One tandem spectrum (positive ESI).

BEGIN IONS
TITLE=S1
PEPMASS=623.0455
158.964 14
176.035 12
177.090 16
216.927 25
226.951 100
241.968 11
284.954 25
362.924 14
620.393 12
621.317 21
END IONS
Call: Reads as inorganic or metal-containing ion. Confidence 0.80. tR 704 s.

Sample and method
Organism or sample type: Homo sapiens
Acquired on: maXis
Preparation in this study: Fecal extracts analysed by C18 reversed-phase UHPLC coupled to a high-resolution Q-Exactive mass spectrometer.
Material: feces
Clinical group: ulcerative colitis
Project: IBD Severity Part 2 Human Samples
Tags: Human, IBD, Fecal, Serum
Repository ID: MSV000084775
